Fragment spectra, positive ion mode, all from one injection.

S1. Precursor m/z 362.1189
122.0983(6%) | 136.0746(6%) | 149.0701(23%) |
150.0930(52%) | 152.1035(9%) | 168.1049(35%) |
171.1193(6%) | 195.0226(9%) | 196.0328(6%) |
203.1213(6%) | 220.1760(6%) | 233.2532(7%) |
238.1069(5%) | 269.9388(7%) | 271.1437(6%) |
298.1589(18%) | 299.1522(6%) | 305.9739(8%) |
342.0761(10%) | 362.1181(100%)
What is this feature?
Tentatively Omeprazole sulfone, COc1ccc2nc(S(=O)(=O)Cc3ncc(C)c(OC)c3C)[nH]c2c1 (C17H19N3O4S, [M+H]+). tR 183 s.

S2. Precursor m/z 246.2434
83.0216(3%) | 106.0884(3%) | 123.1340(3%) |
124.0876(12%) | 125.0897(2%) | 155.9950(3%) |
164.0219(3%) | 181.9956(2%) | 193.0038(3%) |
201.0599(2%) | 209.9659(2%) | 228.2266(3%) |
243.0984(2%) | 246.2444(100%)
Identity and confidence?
Ion formula probably C14H32NO2+. A better scan would help confirm this. tR 199 s.

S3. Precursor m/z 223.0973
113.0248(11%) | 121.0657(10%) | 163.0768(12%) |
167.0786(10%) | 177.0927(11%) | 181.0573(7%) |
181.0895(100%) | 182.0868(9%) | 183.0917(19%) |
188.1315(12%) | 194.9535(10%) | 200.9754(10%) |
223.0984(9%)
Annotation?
Ion formula probably C12H15O4+. Much of the strong signal is not assigned to this ion. tR 206 s.

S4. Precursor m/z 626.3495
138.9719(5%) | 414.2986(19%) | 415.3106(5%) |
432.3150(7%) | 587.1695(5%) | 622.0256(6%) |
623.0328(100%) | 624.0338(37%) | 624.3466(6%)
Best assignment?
Ion formula probably C32H52NO11+. A better scan would help confirm this. Much of the strong signal is not assigned to this ion. tR 207 s.

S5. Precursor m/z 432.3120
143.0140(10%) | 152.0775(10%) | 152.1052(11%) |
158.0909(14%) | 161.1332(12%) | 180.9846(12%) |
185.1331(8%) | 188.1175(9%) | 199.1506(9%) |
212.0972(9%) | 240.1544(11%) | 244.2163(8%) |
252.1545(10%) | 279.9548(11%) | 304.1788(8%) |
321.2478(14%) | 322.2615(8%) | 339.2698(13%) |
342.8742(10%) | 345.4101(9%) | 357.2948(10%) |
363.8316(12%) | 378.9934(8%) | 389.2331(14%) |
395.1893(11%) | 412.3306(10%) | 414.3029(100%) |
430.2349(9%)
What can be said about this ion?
Ion formula probably C26H42NO4+. (p = 0.65). tR 224 s.
Annotated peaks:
- 414.3029 = C26H40NO3+ (loss of H2O)
- 339.2698 = C24H35O+ (loss of C2H7NO3)
- 185.1331 = C14H17+
- 161.1332 = C12H17+
- 152.1052 = C9H14NO+

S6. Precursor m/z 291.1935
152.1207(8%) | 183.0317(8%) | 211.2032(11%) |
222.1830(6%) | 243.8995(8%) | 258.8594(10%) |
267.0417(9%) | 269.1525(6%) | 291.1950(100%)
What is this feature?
Ion formula probably C16H28NaO3+. Another ion of the same compound would help confirm this. tR 256 s.

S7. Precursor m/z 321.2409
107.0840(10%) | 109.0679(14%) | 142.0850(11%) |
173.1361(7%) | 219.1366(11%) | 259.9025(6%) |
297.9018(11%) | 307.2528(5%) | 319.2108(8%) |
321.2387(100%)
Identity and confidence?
Ion formula probably C20H33O3+. A better scan would help confirm this. tR 287 s.

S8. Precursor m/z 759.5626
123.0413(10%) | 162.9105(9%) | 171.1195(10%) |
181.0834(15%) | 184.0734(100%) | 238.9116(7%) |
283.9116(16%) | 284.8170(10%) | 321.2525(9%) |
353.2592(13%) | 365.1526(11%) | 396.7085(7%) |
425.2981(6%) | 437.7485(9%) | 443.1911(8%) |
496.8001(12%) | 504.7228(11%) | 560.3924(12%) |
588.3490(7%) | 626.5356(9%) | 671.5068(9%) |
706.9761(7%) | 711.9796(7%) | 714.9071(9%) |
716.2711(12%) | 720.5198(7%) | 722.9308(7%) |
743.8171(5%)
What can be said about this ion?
Ion formula probably C41H80N2O8P+. tR 311 s.
Annotated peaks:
- 184.0734 = C5H15NO4P+
- 181.0834 = C5H13N2O5+
- 123.0413 = C2H7N2O4+

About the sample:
Sample origin: Homo sapiens
Instrument: maXis
Preparation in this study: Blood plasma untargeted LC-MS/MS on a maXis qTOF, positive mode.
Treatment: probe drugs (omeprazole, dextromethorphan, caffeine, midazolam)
Clinical group: before antibiotics
Method: LC-MS/MS positive mode maXis
Material: blood plasma
Time: 360 min after dosing
Dataset: INN - Drug Metabolism Blood
MassIVE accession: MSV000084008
